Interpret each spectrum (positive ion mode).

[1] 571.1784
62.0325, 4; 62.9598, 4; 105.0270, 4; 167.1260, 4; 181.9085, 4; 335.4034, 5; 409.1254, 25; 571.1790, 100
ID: Best ion formula, uncertain: C27H32NaO12+. Estimated probability 0.83. RT = 4.9 min.
Ranked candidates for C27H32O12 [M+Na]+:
Maohuoside A, COc1ccc(-c2oc3c(CCC(C)(C)O)c(OC4OC(CO)C(O)C(O)C4O)cc(O)c3c(=O)c2O)cc1 (0.27)
not listed (0.73)
Peak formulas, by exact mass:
409.1254 C21H22NaO7+ (C6H10O5 lost)
571.1790 C27H32NaO12+ (precursor)

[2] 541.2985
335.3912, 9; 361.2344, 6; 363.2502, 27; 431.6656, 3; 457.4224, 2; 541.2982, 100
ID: Best ion formula, uncertain: C26H46NaO10+. Estimated probability 0.71. RT = 5.0 min.
Peak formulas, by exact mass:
361.2344 C20H34NaO4+ (C6H12O6 lost)
363.2502 C20H36NaO4+ (C6H10O6 lost)
541.2982 C26H46NaO10+ (precursor)

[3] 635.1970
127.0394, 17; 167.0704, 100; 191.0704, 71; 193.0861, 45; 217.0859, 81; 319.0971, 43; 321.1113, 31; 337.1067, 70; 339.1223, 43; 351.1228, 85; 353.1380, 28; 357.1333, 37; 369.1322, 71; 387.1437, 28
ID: Best ion formula, uncertain: C30H35O15+. Estimated probability 0.56. RT = 5.4 min.
Ranked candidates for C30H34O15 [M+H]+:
COc1cc(C2Oc3c(OC)cc(C=CC=O)cc3C2COC2OC(COC(=O)CC(=O)O)C(O)C(O)C2O)cc(OC)c1O (in silico) (0.13)
not listed (0.87)
Peak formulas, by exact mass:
127.0394 C6H7O3+
167.0704 C9H11O3+
191.0704 C11H11O3+
193.0861 C11H13O3+
217.0859 C13H13O3+
319.0971 C20H15O4+
321.1113 C20H17O4+
337.1067 C20H17O5+
339.1223 C20H19O5+
351.1228 C21H19O5+
353.1380 C21H21O5+
357.1333 C20H21O6+
369.1322 C21H21O6+
387.1437 C21H23O7+

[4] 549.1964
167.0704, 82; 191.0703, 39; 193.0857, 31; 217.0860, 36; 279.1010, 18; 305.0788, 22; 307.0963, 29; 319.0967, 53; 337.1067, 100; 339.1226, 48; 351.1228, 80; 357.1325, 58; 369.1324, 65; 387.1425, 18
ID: [M+H]+ of C27H32O12; a weak lead is COc1cc(C2Oc3c(OC)cc(C=CC=O)cc3C2COC2OC(CO)C(O)C(O)C2O)cc(OC)c1O or something close to it. Class: 2-arylbenzofuran flavonoids. Estimated probability 0.51. RT = 5.0 min.
Ranked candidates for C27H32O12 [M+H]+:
COc1cc(C2Oc3c(OC)cc(C=CC=O)cc3C2COC2OC(CO)C(O)C(O)C2O)cc(OC)c1O (0.29)
not listed (0.71)
Peak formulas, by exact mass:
167.0704 C9H11O3+
191.0703 C11H11O3+
193.0857 C11H13O3+
217.0860 C13H13O3+
279.1010 C18H15O3+
307.0963 C19H15O4+
337.1067 C20H17O5+
339.1226 C20H19O5+
351.1228 C21H19O5+ (C6H14O7 lost)
357.1325 C20H21O6+ (C7H12O6 lost)
369.1324 C21H21O6+ (C6H12O6 lost)
387.1425 C21H23O7+ (C6H10O5 lost)

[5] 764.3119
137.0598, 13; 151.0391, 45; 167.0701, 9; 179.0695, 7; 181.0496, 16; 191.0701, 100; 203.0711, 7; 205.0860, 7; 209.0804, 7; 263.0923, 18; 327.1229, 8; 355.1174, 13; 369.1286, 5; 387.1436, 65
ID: [M+NH4]+ of C37H46O16; a weak lead is COc1cc(C2OC(c3cc(OC)c(OC(CO)C(O)c4ccc(OC5OC(CO)C(O)C(O)C5O)c(OC)c4)c(OC)c3)C3COCC23)ccc1O or something close to it. Class: Lignan glycosides. Estimated probability 0.52. RT = 5.0 min.
Peak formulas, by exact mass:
137.0598 C8H9O2+
151.0391 C8H7O3+
167.0701 C9H11O3+
179.0695 C10H11O3+
181.0496 C9H9O4+
191.0701 C11H11O3+
203.0711 C12H11O3+
205.0860 C12H13O3+
209.0804 C11H13O4+
263.0923 C14H15O5+
327.1229 C19H19O5+
355.1174 C20H19O6+
369.1286 C28H17O+
387.1436 C21H23O7+

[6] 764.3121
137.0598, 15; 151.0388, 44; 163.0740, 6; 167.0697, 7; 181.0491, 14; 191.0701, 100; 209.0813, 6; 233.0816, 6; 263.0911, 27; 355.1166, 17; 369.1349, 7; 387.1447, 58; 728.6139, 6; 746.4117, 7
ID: [M+NH4]+ of C37H46O16; a weak lead is COc1cc(C2OC(c3cc(OC)c(OC(CO)C(O)c4ccc(OC5OC(CO)C(O)C(O)C5O)c(OC)c4)c(OC)c3)C3COCC23)ccc1O or something close to it. Class: Lignan glycosides. Estimated probability 0.52. RT = 5.0 min.
Peak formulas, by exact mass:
137.0598 C8H9O2+
151.0388 C8H7O3+
167.0697 C9H11O3+
181.0491 C9H9O4+
191.0701 C11H11O3+
209.0813 C11H13O4+
233.0816 C13H13O4+
263.0911 C14H15O5+
355.1166 C20H19O6+
369.1349 C21H21O6+
387.1447 C21H23O7+

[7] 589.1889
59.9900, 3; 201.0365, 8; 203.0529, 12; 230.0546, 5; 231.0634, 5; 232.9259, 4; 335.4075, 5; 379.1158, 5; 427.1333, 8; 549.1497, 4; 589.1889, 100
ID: C27H34NaO13+; most likely C27H34O13 as [M+Na]+. No structure assigned. Estimated probability 0.86. RT = 4.8 min.
Ranked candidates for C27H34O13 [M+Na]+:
Fraxiresinol 1-O-glucoside, COc1cc(C2OCC3(OC4OC(CO)C(O)C(O)C4O)C(c4cc(OC)c(O)c(OC)c4)OCC23)ccc1O (0.42)
not listed (0.58)
Peak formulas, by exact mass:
201.0365 C6H10NaO6+
203.0529 C6H12NaO6+
230.0546 C11H11NaO4+•
231.0634 C11H12NaO4+
379.1158 C20H20NaO6+
589.1889 C27H34NaO13+ (precursor)

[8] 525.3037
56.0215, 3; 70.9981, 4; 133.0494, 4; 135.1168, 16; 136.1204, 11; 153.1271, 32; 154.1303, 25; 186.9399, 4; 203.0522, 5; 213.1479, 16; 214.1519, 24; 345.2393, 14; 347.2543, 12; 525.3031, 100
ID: C26H46NaO9+; most likely C26H46O9 as [M+Na]+. No structure assigned. A better scan would help confirm this. Estimated probability 0.91. RT = 5.1 min.
Peak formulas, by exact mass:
133.0494 C5H9O4+
135.1168 C10H15+
153.1271 C10H17O+
203.0522 C6H12NaO6+
213.1479 C12H21O3+
345.2393 C20H34NaO3+ (C6H12O6 lost)
347.2543 C20H36NaO3+ (C6H10O6 lost)
525.3031 C26H46NaO9+ (precursor)

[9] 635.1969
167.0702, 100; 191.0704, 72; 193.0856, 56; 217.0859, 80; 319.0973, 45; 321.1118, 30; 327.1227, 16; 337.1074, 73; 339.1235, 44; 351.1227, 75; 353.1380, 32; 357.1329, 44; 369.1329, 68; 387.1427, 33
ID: Best ion formula, uncertain: C30H35O15+. Estimated probability 0.56. RT = 5.3 min.
Ranked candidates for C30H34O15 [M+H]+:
COc1cc(C2Oc3c(OC)cc(C=CC=O)cc3C2COC2OC(COC(=O)CC(=O)O)C(O)C(O)C2O)cc(OC)c1O (in silico) (0.13)
not listed (0.87)
Peak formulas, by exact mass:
167.0702 C9H11O3+
191.0704 C11H11O3+
193.0856 C11H13O3+
217.0859 C13H13O3+
319.0973 C20H15O4+
321.1118 C20H17O4+
327.1227 C19H19O5+
337.1074 C20H17O5+
339.1235 C20H19O5+
351.1227 C21H19O5+
353.1380 C21H21O5+
357.1329 C20H21O6+
369.1329 C21H21O6+
387.1427 C21H23O7+

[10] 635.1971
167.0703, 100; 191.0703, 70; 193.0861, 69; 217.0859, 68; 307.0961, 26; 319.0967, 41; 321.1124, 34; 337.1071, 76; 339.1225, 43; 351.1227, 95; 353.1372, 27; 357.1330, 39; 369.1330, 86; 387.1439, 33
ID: Best ion formula, uncertain: C30H35O15+. Estimated probability 0.56. RT = 5.3 min.
Ranked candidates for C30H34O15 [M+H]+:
COc1cc(C2Oc3c(OC)cc(C=CC=O)cc3C2COC2OC(COC(=O)CC(=O)O)C(O)C(O)C2O)cc(OC)c1O (in silico) (0.13)
not listed (0.87)
Peak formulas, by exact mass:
167.0703 C9H11O3+
191.0703 C11H11O3+
193.0861 C11H13O3+
217.0859 C13H13O3+
307.0961 C19H15O4+
319.0967 C20H15O4+
321.1124 C20H17O4+
337.1071 C20H17O5+
339.1225 C20H19O5+
351.1227 C21H19O5+
353.1372 C21H21O5+
357.1330 C20H21O6+
369.1330 C21H21O6+
387.1439 C21H23O7+

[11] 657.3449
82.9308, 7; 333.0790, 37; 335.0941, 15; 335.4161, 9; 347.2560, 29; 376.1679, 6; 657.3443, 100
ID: Best ion formula, uncertain: C31H54NaO13+. Class: Prenol lipids. Estimated probability 0.66. RT = 4.9 min.
Peak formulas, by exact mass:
333.0790 C11H18NaO10+
335.0941 C11H20NaO10+
347.2560 C20H36NaO3+
657.3443 C31H54NaO13+ (precursor)

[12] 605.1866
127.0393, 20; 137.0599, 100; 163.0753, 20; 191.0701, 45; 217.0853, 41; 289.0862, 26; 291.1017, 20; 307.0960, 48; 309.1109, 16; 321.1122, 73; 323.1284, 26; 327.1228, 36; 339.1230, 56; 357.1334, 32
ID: C29H33O14+; most likely C29H32O14 as [M+H]+. No structure assigned. Estimated probability 0.83. RT = 5.3 min.
Peak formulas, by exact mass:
127.0393 C6H7O3+
137.0599 C8H9O2+
163.0753 C10H11O2+
191.0701 C11H11O3+
217.0853 C13H13O3+
289.0862 C19H13O3+
291.1017 C19H15O3+
307.0960 C19H15O4+
309.1109 C19H17O4+
321.1122 C20H17O4+
323.1284 C20H19O4+
327.1228 C19H19O5+
339.1230 C20H19O5+
357.1334 C20H21O6+

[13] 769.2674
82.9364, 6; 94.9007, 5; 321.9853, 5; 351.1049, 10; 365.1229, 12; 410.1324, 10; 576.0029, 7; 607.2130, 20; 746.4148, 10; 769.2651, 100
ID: [M+Na]+ of C37H46O16; a weak lead is COc1cc(C2OC(c3cc(OC)c(OC(CO)C(O)c4ccc(OC5OC(CO)C(O)C(O)C5O)c(OC)c4)c(OC)c3)C3COCC23)ccc1O or something close to it. Estimated probability 0.51. RT = 5.0 min.
Peak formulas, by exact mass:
351.1049 C15H20NaO8+
607.2130 C31H36NaO11+ (C6H10O5 lost)
769.2651 C37H46NaO16+ (precursor)

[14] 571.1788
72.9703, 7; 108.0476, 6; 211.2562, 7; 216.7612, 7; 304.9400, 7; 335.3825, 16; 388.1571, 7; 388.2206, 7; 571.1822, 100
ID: Best ion formula, uncertain: C27H32NaO12+. A better scan would help confirm this. RT = 5.0 min

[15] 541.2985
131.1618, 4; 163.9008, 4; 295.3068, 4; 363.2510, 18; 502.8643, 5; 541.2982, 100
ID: Best ion formula, uncertain: C26H46NaO10+. A better scan would help confirm this. Estimated probability 0.70. RT = 5.0 min.
Peak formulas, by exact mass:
363.2510 C20H36NaO4+ (C6H10O6 lost)
541.2982 C26H46NaO10+ (precursor)

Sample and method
Source: Silphium terebinthinaceum
Acquired on: Orbitrap Fusion
Material: stem
Setting: botanical garden, adult live plants
Title: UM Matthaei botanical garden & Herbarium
